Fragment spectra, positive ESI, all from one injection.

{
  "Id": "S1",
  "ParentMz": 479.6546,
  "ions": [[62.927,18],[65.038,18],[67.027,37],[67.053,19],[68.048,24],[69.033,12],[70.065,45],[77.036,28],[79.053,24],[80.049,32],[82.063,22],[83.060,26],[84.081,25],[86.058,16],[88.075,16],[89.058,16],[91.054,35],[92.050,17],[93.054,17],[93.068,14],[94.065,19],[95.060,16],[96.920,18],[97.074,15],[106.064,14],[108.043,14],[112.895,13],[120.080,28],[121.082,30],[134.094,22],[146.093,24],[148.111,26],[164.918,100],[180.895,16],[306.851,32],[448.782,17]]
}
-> Reads as inorganic or metal-containing ion. A better scan would help confirm this. Confidence 0.78. Retention time: 64 s.

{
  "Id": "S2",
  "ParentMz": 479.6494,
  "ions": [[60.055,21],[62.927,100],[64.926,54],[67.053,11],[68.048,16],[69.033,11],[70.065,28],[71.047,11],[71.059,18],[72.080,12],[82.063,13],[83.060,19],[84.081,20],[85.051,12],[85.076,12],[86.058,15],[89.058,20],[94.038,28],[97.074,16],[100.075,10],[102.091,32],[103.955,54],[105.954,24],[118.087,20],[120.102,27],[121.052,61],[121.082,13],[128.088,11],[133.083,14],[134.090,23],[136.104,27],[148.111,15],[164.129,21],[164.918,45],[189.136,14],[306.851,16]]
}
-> Reads as inorganic or metal-containing ion. A better scan would help confirm this. Confidence 0.78. Retention time: 64 s.

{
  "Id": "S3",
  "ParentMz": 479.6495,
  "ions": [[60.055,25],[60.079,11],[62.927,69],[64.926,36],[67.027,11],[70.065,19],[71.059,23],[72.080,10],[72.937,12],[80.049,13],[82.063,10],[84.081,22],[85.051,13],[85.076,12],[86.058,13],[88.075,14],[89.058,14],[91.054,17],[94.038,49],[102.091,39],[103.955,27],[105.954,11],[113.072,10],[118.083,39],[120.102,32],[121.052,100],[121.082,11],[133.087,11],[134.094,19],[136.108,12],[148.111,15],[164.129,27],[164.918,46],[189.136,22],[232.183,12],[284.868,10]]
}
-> Fragments with one fitting formula: 120.102 C5H14NO2+, 102.091 C5H12NO+, 88.075 C4H10NO+, 85.076 C4H9N2+, 84.081 C5H10N+, 70.065 C4H8N+. Commonly read as 84.081 (lysine or pipecolate immonium), 70.065 (proline immonium), though other structures fit. Retention time: 67 s.

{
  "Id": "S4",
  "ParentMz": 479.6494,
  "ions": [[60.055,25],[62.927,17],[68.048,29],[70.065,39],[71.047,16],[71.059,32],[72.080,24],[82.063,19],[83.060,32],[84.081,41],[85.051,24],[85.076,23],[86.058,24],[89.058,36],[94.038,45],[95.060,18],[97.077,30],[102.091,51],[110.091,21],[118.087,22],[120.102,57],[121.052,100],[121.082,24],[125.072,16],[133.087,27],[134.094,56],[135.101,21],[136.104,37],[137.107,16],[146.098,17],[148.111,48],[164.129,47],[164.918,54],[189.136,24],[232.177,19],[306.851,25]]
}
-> Reads as inorganic or metal-containing ion. A better scan would help confirm this. Confidence 0.78. Retention time: 65 s.

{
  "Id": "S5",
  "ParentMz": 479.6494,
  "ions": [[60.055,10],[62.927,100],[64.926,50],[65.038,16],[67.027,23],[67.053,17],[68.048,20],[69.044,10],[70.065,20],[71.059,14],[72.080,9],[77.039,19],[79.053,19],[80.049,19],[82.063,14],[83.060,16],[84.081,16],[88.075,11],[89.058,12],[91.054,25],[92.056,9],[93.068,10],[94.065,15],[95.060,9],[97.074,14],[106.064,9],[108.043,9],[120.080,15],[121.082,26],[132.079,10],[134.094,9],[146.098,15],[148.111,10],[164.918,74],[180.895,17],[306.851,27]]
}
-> Reads as inorganic or metal-containing ion. A better scan would help confirm this. Confidence 0.78. Retention time: 64 s.

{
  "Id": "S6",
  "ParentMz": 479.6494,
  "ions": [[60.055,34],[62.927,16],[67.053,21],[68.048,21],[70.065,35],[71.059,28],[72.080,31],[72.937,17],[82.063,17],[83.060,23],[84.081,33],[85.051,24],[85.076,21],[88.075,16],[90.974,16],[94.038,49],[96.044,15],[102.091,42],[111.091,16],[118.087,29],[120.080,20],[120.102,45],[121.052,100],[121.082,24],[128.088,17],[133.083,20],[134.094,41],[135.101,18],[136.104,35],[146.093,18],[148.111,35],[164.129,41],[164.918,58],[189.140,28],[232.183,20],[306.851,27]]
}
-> Fragments with one fitting formula: 135.101 C6H15O3+, 120.102 C5H14NO2+, 102.091 C5H12NO+, 88.075 C4H10NO+, 85.076 C4H9N2+, 84.081 C5H10N+, 70.065 C4H8N+. Commonly read as 84.081 (lysine or pipecolate immonium), 70.065 (proline immonium), though other structures fit. Retention time: 66 s.

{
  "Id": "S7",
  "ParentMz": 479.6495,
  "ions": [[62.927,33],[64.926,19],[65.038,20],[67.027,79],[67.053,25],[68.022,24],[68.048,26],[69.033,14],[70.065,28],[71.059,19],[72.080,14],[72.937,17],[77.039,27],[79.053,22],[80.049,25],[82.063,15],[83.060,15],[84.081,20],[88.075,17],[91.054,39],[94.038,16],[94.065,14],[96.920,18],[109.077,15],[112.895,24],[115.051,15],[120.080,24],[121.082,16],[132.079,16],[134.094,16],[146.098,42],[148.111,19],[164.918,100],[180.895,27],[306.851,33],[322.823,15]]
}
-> Fragments with one fitting formula: 94.065 C6H8N+, 88.075 C4H10NO+, 84.081 C5H10N+, 70.065 C4H8N+. Commonly read as 84.081 (lysine or pipecolate immonium), 70.065 (proline immonium), though other structures fit. Retention time: 67 s.

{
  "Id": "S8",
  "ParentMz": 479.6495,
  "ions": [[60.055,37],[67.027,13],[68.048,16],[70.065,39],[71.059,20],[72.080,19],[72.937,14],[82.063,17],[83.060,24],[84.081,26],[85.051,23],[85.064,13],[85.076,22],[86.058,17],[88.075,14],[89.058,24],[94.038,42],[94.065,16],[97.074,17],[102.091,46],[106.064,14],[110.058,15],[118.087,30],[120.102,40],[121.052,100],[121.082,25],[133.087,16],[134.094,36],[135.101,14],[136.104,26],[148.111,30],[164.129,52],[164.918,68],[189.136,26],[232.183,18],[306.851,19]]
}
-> Fragments with one fitting formula: 135.101 C6H15O3+, 120.102 C5H14NO2+, 102.091 C5H12NO+, 94.065 C6H8N+, 88.075 C4H10NO+, 85.076 C4H9N2+, 84.081 C5H10N+, 70.065 C4H8N+. Commonly read as 84.081 (lysine or pipecolate immonium), 70.065 (proline immonium), though other structures fit. Retention time: 66 s.

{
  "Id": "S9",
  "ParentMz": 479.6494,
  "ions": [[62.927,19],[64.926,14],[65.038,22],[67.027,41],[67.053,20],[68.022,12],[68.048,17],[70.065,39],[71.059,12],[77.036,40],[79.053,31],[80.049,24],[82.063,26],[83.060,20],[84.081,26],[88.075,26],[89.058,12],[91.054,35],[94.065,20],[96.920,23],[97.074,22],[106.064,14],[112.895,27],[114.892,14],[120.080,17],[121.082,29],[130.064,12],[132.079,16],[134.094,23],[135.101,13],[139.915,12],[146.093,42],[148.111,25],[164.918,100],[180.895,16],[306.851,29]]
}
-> Fragments with one fitting formula: 135.101 C6H15O3+, 94.065 C6H8N+, 88.075 C4H10NO+, 84.081 C5H10N+, 70.065 C4H8N+. Commonly read as 84.081 (lysine or pipecolate immonium), 70.065 (proline immonium), though other structures fit. Retention time: 66 s.

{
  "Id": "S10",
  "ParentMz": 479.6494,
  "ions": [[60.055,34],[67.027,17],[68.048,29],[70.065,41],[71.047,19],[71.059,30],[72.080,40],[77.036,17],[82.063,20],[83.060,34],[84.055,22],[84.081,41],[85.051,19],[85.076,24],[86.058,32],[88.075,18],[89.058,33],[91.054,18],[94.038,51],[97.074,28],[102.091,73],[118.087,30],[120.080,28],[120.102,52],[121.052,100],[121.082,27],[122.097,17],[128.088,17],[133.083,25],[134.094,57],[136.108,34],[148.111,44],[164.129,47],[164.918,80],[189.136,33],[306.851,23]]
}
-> Fragments with one fitting formula: 122.097 C8H12N+, 120.102 C5H14NO2+, 102.091 C5H12NO+, 88.075 C4H10NO+, 85.076 C4H9N2+, 84.081 C5H10N+, 84.055 C3H6N3+, 70.065 C4H8N+. Commonly read as 84.081 (lysine or pipecolate immonium), 70.065 (proline immonium), though other structures fit. Retention time: 65 s.

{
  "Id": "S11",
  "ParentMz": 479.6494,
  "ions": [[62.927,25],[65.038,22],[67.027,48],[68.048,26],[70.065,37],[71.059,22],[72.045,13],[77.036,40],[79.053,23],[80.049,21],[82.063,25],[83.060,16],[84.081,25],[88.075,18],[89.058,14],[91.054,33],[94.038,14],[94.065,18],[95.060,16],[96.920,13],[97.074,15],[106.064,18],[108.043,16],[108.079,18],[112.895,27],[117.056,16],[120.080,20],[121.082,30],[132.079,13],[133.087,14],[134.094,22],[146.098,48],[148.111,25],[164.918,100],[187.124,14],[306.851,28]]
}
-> Fragments with one fitting formula: 95.060 C5H7N2+, 94.065 C6H8N+, 88.075 C4H10NO+, 84.081 C5H10N+, 72.045 C3H6NO+, 70.065 C4H8N+. Commonly read as 84.081 (lysine or pipecolate immonium), 70.065 (proline immonium), though other structures fit. Retention time: 65 s.

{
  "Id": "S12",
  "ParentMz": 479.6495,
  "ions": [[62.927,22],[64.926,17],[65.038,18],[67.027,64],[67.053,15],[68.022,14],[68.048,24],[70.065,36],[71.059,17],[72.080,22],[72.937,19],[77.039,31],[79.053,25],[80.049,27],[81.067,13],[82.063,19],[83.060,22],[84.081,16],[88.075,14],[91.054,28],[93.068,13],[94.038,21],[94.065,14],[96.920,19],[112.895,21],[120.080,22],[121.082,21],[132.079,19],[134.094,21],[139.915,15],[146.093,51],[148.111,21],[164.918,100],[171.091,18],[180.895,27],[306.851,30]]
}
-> Fragments with one fitting formula: 94.065 C6H8N+, 88.075 C4H10NO+, 84.081 C5H10N+, 70.065 C4H8N+. Commonly read as 84.081 (lysine or pipecolate immonium), 70.065 (proline immonium), though other structures fit. Retention time: 66 s.

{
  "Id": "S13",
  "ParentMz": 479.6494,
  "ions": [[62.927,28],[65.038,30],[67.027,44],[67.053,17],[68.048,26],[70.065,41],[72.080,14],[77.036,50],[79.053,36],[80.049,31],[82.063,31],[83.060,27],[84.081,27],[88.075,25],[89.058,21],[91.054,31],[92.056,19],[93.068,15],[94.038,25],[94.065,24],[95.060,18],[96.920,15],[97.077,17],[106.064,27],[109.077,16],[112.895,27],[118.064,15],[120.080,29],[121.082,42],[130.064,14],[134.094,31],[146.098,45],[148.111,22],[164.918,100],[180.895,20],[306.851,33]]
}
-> Reads as inorganic or metal-containing ion. A better scan would help confirm this. Confidence 0.78. Retention time: 65 s.

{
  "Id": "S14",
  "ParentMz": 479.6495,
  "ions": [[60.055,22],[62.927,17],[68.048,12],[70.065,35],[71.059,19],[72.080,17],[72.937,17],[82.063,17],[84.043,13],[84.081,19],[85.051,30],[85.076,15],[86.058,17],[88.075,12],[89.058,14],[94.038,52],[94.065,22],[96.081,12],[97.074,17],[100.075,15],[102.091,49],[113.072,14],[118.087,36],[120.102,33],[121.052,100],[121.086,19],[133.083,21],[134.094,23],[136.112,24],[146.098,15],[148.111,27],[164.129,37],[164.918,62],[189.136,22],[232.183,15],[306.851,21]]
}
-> Fragments with one fitting formula: 136.112 C9H14N+, 121.086 C5H13O3+, 120.102 C5H14NO2+, 102.091 C5H12NO+, 96.081 C6H10N+, 94.065 C6H8N+, 88.075 C4H10NO+, 85.076 C4H9N2+, 84.081 C5H10N+, 70.065 C4H8N+. Commonly read as 84.081 (lysine or pipecolate immonium), 70.065 (proline immonium), though other structures fit. Retention time: 67 s.

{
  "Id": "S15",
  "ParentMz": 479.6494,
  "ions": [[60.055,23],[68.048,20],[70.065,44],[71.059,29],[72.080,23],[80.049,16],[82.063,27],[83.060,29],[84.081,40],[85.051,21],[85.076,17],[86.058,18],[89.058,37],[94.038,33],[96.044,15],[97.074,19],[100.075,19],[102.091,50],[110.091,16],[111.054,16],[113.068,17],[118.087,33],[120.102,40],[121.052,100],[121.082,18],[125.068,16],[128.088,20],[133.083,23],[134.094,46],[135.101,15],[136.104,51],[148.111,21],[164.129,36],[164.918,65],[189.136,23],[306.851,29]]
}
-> Reads as inorganic or metal-containing ion. A better scan would help confirm this. Confidence 0.78. Retention time: 64 s.

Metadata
Source given for the study: Water
Sample metadata: material: drinking water passive sampler extract; method: in-house method, reversed-phase LC-HRMS
